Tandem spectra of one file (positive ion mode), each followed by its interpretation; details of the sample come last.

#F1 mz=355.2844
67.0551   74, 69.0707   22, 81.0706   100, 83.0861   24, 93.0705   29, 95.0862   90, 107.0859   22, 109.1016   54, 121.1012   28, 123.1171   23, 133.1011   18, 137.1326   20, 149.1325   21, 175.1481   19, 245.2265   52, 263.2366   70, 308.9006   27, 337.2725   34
Likely formula C21H38O4 ([M+H]+, ion C21H39O4+). Elutes at 4.8 min.
Peak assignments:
  m/z 67.0551 C5H7+
  m/z 69.0707 C5H9+
  m/z 81.0706 C6H9+
  m/z 83.0861 C6H11+
  m/z 93.0705 C7H9+
  m/z 95.0862 C7H11+
  m/z 107.0859 C8H11+
  m/z 109.1016 C8H13+
  m/z 121.1012 C9H13+
  m/z 123.1171 C9H15+
  m/z 133.1011 C10H13+
  m/z 137.1326 C10H17+
  m/z 149.1325 C11H17+
  m/z 175.1481 C13H19+
  m/z 245.2265 C18H29+

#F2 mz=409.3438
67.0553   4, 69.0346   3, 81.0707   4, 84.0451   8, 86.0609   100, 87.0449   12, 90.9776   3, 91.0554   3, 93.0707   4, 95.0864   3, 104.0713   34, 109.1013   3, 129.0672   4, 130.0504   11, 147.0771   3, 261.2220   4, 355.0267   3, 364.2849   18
Low-mass fragments fit 130.0504 C5H8NO3+, 104.0713 C4H10NO2+, 87.0449 C4H7O2+, 86.0609 C4H8NO+, 84.0451 C4H6NO+. Tentative formulas, best first: C24H45N2O3+ (score 0.25, explains 77%). Elutes at 4.9 min.

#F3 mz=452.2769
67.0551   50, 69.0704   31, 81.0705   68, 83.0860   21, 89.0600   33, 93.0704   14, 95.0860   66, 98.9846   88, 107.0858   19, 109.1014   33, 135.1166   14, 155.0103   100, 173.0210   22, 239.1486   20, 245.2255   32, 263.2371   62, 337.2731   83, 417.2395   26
A weak lead: LPA 18:2, C21H39O7P, [M+NH4]+. Elutes at 4.9 min.
Peak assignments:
  m/z 67.0551 C5H7+
  m/z 69.0704 C5H9+
  m/z 81.0705 C6H9+
  m/z 83.0860 C6H11+
  m/z 89.0600 C4H9O2+
  m/z 93.0704 C7H9+
  m/z 95.0860 C7H11+
  m/z 98.9846 H4O4P+
  m/z 107.0858 C8H11+
  m/z 109.1014 C8H13+
  m/z 135.1166 C10H15+
  m/z 155.0103 C3H8O5P+
  m/z 173.0210 C3H10O6P+
  m/z 263.2371 C18H31O+

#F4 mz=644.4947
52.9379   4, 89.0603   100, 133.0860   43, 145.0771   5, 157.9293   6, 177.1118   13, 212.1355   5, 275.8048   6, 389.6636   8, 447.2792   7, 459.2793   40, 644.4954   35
Likely formula C32H66O11 ([M+NH4]+, ion C32H70NO11+). Class: Organooxygen compounds. Elutes at 5.2 min.
Ranked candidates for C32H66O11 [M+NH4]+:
  CCCCCCCCCCCCOCCOCCOCCOCCOCCOCCOCCOCCOCCOCCO 37%
  CC(C)CC(C)CC(CC(C)C)OCCOCCOCCOCCOCCOCCOCCOCCOCCOCCO 6%
  CCCCCCCCCCC(C)OCCOCCOCCOCCOCCOCCOCCOCCOCCOCCO (in silico) 4%
  not listed 53%
Peak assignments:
  m/z 89.0603 C4H9O2+
  m/z 133.0860 C6H13O3+
  m/z 177.1118 C8H17O4+
  m/z 644.4954 C32H70NO11+ precursor

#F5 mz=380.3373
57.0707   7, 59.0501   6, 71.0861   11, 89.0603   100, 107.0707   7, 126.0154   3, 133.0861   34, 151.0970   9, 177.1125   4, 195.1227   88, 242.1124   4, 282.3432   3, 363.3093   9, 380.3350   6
Tentatively 3,6,9,12-Tetraoxatetracosan-1-ol, CCCCCCCCCCCCOCCOCCOCCOCCO or a related isomer (C20H42O5, [M+NH4]+). Class: Organooxygen compounds. Elutes at 5.2 min.
Ranked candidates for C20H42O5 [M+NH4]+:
  3,6,9,12-Tetraoxatetracosan-1-ol, CCCCCCCCCCCCOCCOCCOCCOCCO 69%
  2-[2-[2-(2-dodecan-2-yloxyethoxy)ethoxy]ethoxy]ethanol, CCCCCCCCCCC(C)OCCOCCOCCOCCO 9%
  2-[2-[2-(2-dodecan-3-yloxyethoxy)ethoxy]ethoxy]ethanol, CCCCCCCCCC(CC)OCCOCCOCCOCCO 6%
  not listed 16%
Peak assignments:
  m/z 57.0707 C4H9+
  m/z 59.0501 C3H7O+
  m/z 71.0861 C5H11+
  m/z 107.0707 C4H11O3+
  m/z 151.0970 C6H15O4+
  m/z 195.1227 C8H19O5+
  m/z 380.3350 C20H46NO5+ precursor

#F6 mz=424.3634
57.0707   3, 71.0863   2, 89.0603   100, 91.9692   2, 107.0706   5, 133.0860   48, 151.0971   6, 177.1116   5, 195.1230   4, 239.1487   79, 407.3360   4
[M+NH4]+ of C22H46O6; probably Laureth-5, CCCCCCCCCCCCOCCOCCOCCOCCOCCO or a near isomer. Class: Organooxygen compounds. Elutes at 5.2 min.
Ranked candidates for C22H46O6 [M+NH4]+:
  Laureth-5, CCCCCCCCCCCCOCCOCCOCCOCCOCCO 49%
  CCCCCCCCCCC(C)OCCOCCOCCOCCOCCO 17%
  CCCCCCCCCC(CC)OCCOCCOCCOCCOCCO 9%
  CCCCCCCC(CCCC)OCCOCCOCCOCCOCCO 4%
  not listed 21%
Peak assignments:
  m/z 107.0706 C4H11O3+
  m/z 151.0971 C6H15O4+
  m/z 195.1230 C8H19O5+
  m/z 239.1487 C10H23O6+

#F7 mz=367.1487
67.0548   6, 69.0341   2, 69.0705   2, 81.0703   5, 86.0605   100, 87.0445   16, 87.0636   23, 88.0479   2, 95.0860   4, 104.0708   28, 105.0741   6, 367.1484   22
Low-mass fragments fit 104.0708 C4H10NO2+, 87.0445 C4H7O2+, 86.0605 C4H8NO+, 81.0703 C6H9+, 67.0548 C5H7+. Tentative formulas, best first: C21H23N2O2S+ (score 0.11, explains 69%). Elutes at 5.3 min.

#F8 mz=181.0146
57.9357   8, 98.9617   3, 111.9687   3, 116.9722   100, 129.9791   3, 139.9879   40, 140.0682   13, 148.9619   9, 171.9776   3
Reads as inorganic or metal-containing ion. Elutes at 5.4 min.

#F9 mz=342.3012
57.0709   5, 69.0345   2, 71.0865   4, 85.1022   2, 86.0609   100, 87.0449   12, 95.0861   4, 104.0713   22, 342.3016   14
Tentatively GABA-C16:0, CCCCCCCCCCCCCCCC(=O)NCCCC(=O)O or a related isomer (C20H39NO3, [M+H]+). Class: Fatty Acyls. Elutes at 5.5 min.
Ranked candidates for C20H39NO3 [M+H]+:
  GABA-C16:0, CCCCCCCCCCCCCCCC(=O)NCCCC(=O)O 69%
  not listed 31%
Peak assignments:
  m/z 57.0709 C4H9+
  m/z 86.0609 C4H8NO+
  m/z 87.0449 C4H7O2+
  m/z 104.0713 C4H10NO2+
  m/z 342.3016 C20H40NO3+ precursor

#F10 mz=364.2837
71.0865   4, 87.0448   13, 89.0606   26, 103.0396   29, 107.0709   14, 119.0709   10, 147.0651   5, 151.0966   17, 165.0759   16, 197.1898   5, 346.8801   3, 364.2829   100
Tentatively GABA-C16:0, CCCCCCCCCCCCCCCC(=O)NCCCC(=O)O or a related isomer (C20H39NO3, [M+Na]+). Another ion of the same compound would help confirm this. Elutes at 5.5 min.
Peak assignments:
  m/z 71.0865 C5H11+
  m/z 87.0448 C4H7O2+
  m/z 103.0396 C4H7O3+
  m/z 107.0709 C4H11O3+
  m/z 119.0709 C5H11O3+
  m/z 197.1898 C13H25O+
  m/z 364.2829 C20H39NNaO3+ precursor

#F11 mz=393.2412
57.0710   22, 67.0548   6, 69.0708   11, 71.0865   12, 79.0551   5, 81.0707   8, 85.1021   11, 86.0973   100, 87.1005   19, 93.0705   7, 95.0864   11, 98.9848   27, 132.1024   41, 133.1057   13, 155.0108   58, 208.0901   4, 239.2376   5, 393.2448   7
Low-mass fragments fit 132.1024 C6H14NO2+, 95.0864 C7H11+, 93.0705 C7H9+, 86.0973 C5H12N+, 81.0707 C6H9+, 67.0548 C5H7+. Elutes at 5.5 min.

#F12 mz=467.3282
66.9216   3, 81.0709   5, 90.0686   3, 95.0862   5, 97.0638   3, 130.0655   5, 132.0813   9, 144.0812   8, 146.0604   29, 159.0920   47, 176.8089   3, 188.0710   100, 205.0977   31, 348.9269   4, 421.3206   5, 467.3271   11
A weak lead: FA 18:2 amide of tryptophan, C29H42N2O3, [M+H]+. Elutes at 5.7 min.
Peak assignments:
  m/z 81.0709 C6H9+
  m/z 95.0862 C7H11+
  m/z 130.0655 C9H8N+
  m/z 132.0813 C9H10N+
  m/z 144.0812 C10H10N+
  m/z 146.0604 C9H8NO+
  m/z 159.0920 C10H11N2+
  m/z 188.0710 C11H10NO2+
  m/z 205.0977 C11H13N2O2+
  m/z 467.3271 C29H43N2O3+ precursor

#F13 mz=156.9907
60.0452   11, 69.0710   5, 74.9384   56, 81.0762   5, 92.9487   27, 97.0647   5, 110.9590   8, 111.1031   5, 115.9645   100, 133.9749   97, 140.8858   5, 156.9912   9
Reads as inorganic or metal-containing ion. Elutes at 5.8 min.

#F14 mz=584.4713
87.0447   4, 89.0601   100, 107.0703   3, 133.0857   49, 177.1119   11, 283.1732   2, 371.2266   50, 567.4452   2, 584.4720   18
Tentatively CCCCCCCCCCCCCCOCCOCCOCCOCCOCCOCCOCCOCCO or a related isomer (C30H62O9, [M+NH4]+). Class: Organooxygen compounds. Elutes at 6.0 min.
Ranked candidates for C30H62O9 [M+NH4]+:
  CCCCCCCCCCCCCCOCCOCCOCCOCCOCCOCCOCCOCCO 59%
  not listed 41%
Peak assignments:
  m/z 89.0601 C4H9O2+
  m/z 133.0857 C6H13O3+
  m/z 177.1119 C8H17O4+
  m/z 584.4720 C30H66NO9+ precursor

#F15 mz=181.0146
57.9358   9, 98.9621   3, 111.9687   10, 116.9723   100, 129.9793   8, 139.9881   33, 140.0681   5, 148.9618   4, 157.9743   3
Reads as inorganic or metal-containing ion. Elutes at 6.3 min.

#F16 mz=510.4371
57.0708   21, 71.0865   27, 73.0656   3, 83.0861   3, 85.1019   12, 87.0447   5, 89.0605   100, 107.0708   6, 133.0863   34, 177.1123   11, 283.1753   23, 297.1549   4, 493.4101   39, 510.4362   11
Tentatively CCCCCCCCCCCCCCCOCCOCCOCCOCCOCCOCCO or a related isomer (C27H56O7, [M+NH4]+). Class: Organooxygen compounds. Elutes at 6.3 min.
Ranked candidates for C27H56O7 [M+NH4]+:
  CCCCCCCCCCCCCCCOCCOCCOCCOCCOCCOCCO 58%
  not listed 42%
Peak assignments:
  m/z 57.0708 C4H9+
  m/z 71.0865 C5H11+
  m/z 85.1019 C6H13+
  m/z 87.0447 C4H7O2+
  m/z 107.0708 C4H11O3+
  m/z 283.1753 C12H27O7+
  m/z 493.4101 C27H57O7+
  m/z 510.4362 C27H60NO7+ precursor

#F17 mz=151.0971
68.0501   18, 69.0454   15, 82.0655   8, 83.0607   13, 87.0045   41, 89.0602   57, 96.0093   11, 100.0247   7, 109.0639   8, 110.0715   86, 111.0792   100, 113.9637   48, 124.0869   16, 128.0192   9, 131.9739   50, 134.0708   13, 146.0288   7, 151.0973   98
Ion formula probably C7H11N4+. Elutes at 6.4 min.
Peak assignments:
  m/z 68.0501 C4H6N+
  m/z 69.0454 C3H5N2+
  m/z 82.0655 C5H8N+
  m/z 83.0607 C4H7N2+
  m/z 110.0715 C5H8N3+
  m/z 124.0869 C6H10N3+
  m/z 134.0708 C7H8N3+
  m/z 151.0973 C7H11N4+ precursor

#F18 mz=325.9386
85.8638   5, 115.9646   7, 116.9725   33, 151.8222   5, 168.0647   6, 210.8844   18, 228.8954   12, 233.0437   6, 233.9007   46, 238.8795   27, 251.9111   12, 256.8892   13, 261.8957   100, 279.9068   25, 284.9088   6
Reads as inorganic or metal-containing ion. Elutes at 6.5 min.

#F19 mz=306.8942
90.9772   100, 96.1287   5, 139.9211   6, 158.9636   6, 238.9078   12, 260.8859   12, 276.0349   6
Reads as inorganic or metal-containing ion. Elutes at 6.5 min.

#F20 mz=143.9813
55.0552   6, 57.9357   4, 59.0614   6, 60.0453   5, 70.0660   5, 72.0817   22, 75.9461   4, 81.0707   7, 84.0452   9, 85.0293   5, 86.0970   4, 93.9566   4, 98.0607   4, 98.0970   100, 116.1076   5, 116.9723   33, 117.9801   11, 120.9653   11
Unknown. Elutes at 6.6 min.

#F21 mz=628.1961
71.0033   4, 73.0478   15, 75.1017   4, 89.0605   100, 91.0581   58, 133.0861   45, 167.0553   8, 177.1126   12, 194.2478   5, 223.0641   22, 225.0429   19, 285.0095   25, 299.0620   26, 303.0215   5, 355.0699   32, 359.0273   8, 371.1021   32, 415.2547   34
Reads as siloxane background ion. A better scan would help confirm this. Elutes at 6.7 min.

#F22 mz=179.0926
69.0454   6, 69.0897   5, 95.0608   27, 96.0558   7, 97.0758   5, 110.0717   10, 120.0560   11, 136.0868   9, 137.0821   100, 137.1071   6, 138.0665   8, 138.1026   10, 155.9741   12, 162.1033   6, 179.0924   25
Likely formula C8H10N4O ([M+H]+, ion C8H11N4O+). Elutes at 6.7 min.
Ranked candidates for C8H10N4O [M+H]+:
  CC(=O)Nc1c(C#N)c(C)nn1C (in silico) 11%
  not listed 89%
Peak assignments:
  m/z 69.0454 C3H5N2+
  m/z 95.0608 C5H7N2+
  m/z 96.0558 C4H6N3+
  m/z 97.0758 C5H9N2+
  m/z 110.0717 C5H8N3+
  m/z 120.0560 C6H6N3+
  m/z 136.0868 C7H10N3+
  m/z 137.0821 C6H9N4+
  m/z 138.0665 C6H8N3O+
  m/z 179.0924 C8H11N4O+ precursor

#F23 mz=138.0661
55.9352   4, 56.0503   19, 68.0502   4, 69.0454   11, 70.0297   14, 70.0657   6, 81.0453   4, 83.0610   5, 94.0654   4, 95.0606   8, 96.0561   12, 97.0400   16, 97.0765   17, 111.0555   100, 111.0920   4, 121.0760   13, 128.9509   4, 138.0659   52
Likely formula C6H7N3O ([M+H]+, ion C6H8N3O+). Elutes at 6.7 min.
Ranked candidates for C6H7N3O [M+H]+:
  N,N-bis(cyanomethyl)acetamide, CC(=O)N(CC#N)CC#N 11%
  2-[cyanomethyl(2-oxoethyl)amino]acetonitrile, N#CCN(CC#N)CC=O 4%
  not listed 85%
Peak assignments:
  m/z 56.0503 C3H6N+
  m/z 68.0502 C4H6N+
  m/z 69.0454 C3H5N2+
  m/z 70.0297 C3H4NO+
  m/z 70.0657 C4H8N+
  m/z 83.0610 C4H7N2+
  m/z 95.0606 C5H7N2+
  m/z 96.0561 C4H6N3+
  m/z 97.0400 C4H5N2O+
  m/z 111.0555 C5H7N2O+
  m/z 138.0659 C6H8N3O+ precursor

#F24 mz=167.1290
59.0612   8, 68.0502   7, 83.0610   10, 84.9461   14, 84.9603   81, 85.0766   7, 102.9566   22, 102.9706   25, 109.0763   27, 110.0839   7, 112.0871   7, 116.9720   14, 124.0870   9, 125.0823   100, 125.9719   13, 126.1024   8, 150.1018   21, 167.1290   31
Ion formula C8H15N4+; adduct and structure open. Elutes at 6.7 min.

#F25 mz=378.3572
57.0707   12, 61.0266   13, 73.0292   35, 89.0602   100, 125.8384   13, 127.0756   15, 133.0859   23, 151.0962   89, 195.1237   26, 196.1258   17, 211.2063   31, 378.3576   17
Ion formula probably C21H48NO4+. Elutes at 6.8 min.
Ranked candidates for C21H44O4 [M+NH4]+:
  2-[2-(2-pentadecoxyethoxy)ethoxy]ethanol, CCCCCCCCCCCCCCCOCCOCCOCCO 28%
  not listed 72%
Peak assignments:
  m/z 57.0707 C4H9+
  m/z 73.0292 C3H5O2+
  m/z 127.0756 C7H11O2+
  m/z 151.0962 C6H15O4+
  m/z 378.3576 C21H48NO4+ precursor

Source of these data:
Sample origin: Solanum tuberosum
Mass spectrometer: Orbitrap
Study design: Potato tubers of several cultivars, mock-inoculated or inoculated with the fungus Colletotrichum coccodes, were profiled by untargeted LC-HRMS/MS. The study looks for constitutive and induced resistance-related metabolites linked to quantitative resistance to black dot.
Extract: methanol with 1% acetic acid
Material: tuber skin (periderm)
